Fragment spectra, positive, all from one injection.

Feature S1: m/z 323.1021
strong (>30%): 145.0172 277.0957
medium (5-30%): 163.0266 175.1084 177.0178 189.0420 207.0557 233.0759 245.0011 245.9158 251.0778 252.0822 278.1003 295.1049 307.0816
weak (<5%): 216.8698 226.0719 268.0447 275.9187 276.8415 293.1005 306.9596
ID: Ion C18H15N2O4+, likely [M+H]+ of C18H14N2O4; structure open. This scan alone may not settle the call. Estimated probability 0.74. Retention 106 s.
Assigned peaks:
- 163.0266: C8H5NO3+•
- 177.0178: C9H5O4+ (C9H10N2 lost)
- 189.0420: C10H7NO3+•
- 207.0557: C13H7N2O+ (C5H8O3 lost)
- 277.0957: C17H13N2O2+ (CH2O2 lost)

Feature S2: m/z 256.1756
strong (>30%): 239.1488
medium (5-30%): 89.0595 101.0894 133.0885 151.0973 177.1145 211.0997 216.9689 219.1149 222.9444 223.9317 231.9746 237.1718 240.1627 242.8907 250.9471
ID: Ion formula C10H26NO6+; adduct and structure open. This scan alone may not settle the call. Estimated probability 0.97. Retention 102 s.
Assigned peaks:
- 89.0595: C4H9O2+ (C6H17NO4 lost)
- 239.1488: C10H23O6+ (NH3 lost)

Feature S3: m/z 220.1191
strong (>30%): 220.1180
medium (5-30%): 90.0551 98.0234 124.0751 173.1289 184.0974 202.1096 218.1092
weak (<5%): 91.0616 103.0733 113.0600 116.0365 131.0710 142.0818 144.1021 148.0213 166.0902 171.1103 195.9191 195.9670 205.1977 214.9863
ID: [M+H]+ of C9H17NO5; best candidate, uncertain: pantothenic acid, CC(C)(CO)C(O)C(=O)NCCC(=O)O. This scan alone may not settle the call. Estimated probability 0.53. Retention 48 s.
Ranked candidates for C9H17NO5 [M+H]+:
- pantothenic acid, CC(C)(CO)C(O)C(=O)NCCC(=O)O (53%)
- something else (47%)
Assigned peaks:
- 90.0551: C3H8NO2+ (C6H10O3 lost)
- 98.0234: C4H4NO2+ (C5H14O3 lost)
- 113.0600: C6H9O2+ (C3H9NO3 lost)
- 124.0751: C7H10NO+ (C2H8O4 lost)
- 131.0710: C6H11O3+ (C3H7NO2 lost)
- 144.1021: C7H14NO2+ (C2H4O3 lost)
- 184.0974: C9H14NO3+ (2 H2O lost)
- 220.1180: precursor

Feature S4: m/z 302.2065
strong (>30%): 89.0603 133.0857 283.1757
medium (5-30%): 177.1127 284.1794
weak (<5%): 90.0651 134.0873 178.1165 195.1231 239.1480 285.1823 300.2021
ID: Reads as magnesium adduct ion (MgC16H31O2Na+). Estimated probability 0.53. Retention 129 s.

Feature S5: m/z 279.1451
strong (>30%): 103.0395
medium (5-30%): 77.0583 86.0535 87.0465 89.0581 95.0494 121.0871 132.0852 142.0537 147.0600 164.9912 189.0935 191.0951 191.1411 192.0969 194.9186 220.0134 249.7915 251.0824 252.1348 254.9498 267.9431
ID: Best ion formula, uncertain: C12H23O7+. This scan alone may not settle the call. Estimated probability 0.72. Retention 124 s.
Assigned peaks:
- 95.0494: C6H7O+ (C6H16O6 lost)
- 103.0395: C4H7O3+ (C8H16O4 lost)

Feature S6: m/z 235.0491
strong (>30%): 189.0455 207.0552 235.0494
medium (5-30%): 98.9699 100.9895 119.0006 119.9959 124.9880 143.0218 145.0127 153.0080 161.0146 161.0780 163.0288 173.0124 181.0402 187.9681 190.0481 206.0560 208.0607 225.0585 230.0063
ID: Reads as metal adduct ion. Estimated probability 0.90. Retention 31 s.

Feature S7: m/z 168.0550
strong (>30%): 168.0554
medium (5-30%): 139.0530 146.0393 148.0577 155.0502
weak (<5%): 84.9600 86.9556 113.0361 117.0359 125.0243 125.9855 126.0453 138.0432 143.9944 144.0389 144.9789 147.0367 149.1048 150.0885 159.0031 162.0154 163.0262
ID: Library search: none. No confident formula. Losses from the precursor: CH2O to 138.0432, C2H2O to 126.0453. Retention 129 s.

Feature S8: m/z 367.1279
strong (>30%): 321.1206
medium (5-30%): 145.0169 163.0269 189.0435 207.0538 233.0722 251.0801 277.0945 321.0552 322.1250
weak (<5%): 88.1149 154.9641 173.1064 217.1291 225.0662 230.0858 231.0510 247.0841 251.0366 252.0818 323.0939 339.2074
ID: Best ion formula, uncertain: C20H19N2O5+. This scan alone may not settle the call. Retention 127 s.

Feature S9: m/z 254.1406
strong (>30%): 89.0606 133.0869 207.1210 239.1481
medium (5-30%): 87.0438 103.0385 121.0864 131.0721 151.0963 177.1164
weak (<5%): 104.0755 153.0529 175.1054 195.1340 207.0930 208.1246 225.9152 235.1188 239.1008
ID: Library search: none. No confident formula. Low-mass fragments fit 121.0864 C5H13O3+. Retention 109 s.

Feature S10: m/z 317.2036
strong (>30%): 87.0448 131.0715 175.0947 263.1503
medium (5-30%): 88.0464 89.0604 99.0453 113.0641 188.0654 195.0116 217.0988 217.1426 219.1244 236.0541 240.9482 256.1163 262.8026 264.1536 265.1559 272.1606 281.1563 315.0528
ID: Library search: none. No confident formula. Low-mass fragments fit 89.0604 C4H9O2+, 87.0448 C4H7O2+. Retention 120 s.

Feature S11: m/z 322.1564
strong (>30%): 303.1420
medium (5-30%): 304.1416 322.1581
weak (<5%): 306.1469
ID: Best ion formula, uncertain: C19H20N3O2+. This scan alone may not settle the call. Retention 118 s.

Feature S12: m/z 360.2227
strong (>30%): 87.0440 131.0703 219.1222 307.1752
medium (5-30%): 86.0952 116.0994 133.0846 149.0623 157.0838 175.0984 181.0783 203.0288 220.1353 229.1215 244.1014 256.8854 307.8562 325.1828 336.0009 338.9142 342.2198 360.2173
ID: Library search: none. No confident formula. Low-mass fragments fit 131.0703 C6H11O3+, 87.0440 C4H7O2+, 86.0952 C5H12N+. Retention 131 s.

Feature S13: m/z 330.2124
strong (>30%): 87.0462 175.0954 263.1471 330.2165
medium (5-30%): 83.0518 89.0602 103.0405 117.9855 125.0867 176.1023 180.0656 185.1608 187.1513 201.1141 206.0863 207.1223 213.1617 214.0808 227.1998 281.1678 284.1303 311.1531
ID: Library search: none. No confident formula. Low-mass fragments fit 89.0602 C4H9O2+. Retention 134 s.

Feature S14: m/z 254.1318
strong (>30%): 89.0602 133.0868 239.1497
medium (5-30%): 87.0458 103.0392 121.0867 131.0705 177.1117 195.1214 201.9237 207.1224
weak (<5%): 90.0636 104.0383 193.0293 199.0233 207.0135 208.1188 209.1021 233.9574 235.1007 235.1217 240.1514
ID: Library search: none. No confident formula. Retention 107 s.

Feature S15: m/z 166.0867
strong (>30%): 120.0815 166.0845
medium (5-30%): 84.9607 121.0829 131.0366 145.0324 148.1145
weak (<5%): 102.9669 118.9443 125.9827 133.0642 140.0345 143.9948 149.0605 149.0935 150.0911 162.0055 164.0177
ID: [M+H]+ of C9H11NO2, probably Phenylalanine, NC(Cc1ccccc1)C(=O)O. This scan alone may not settle the call. Estimated probability 0.82. Retention 35 s.
Ranked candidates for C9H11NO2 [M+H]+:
- Phenylalanine, NC(Cc1ccccc1)C(=O)O (82%)
- something else (18%)
Assigned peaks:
- 120.0815: C8H10N+ phenylalanine immonium
- 166.0845: precursor

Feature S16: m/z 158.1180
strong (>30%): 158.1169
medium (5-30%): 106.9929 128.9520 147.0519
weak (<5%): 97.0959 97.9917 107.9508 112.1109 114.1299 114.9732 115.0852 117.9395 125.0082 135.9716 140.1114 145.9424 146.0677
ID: Ion formula C8H16NO2+; adduct and structure open. This scan alone may not settle the call. Retention 135 s.

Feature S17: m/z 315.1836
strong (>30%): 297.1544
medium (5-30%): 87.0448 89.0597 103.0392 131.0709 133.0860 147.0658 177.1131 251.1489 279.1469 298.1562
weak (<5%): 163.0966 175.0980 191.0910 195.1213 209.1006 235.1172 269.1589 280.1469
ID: Reads as magnesium adduct ion (MgC15H31O3S+). Estimated probability 0.50. Retention 129 s.

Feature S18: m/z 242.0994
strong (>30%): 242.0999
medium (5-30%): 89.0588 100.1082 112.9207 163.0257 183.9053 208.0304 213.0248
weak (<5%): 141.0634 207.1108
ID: Ion formula C9H17NNaO5+; adduct and structure open. This scan alone may not settle the call. Retention 51 s.

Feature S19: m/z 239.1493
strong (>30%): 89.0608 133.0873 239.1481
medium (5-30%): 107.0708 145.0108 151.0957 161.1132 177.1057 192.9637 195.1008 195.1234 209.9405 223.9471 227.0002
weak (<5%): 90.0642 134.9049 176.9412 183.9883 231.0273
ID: Ion formula C10H23O6+; adduct and structure open. This scan alone may not settle the call. Retention 103 s.

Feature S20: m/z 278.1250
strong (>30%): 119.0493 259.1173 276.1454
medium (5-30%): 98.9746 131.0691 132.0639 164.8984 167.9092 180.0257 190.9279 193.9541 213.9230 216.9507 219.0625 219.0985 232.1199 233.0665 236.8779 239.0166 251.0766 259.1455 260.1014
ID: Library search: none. No confident formula. Losses from the precursor: C2H7N to 233.0665, CH2O2 to 232.1199. Retention 78 s.

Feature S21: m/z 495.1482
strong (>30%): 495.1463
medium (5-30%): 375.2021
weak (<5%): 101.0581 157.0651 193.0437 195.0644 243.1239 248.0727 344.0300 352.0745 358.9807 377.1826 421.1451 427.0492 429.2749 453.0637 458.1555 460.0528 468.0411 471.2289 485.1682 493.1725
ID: Best ion formula, uncertain: C19H28KN4O9+. This ion alone may not settle the call. Retention 137 s.

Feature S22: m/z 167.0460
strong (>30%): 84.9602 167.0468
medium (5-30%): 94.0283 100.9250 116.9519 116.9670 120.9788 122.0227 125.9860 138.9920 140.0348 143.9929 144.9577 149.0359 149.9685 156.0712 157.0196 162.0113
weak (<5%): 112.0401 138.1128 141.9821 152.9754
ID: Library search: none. No confident formula. Losses from the precursor: HCN to 140.0348. Low-mass fragments fit 140.0348 C6H6NO3+, 112.0401 C5H6NO2+. Retention 64 s.

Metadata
Species: Homo sapiens
MS platform: maXis
Study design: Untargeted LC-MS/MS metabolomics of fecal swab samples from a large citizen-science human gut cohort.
Clinical group: unhealthy (not otherwise specified)
Material: feces
Extract: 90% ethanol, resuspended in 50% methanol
Title: AmericanGut3K dataset
Accession: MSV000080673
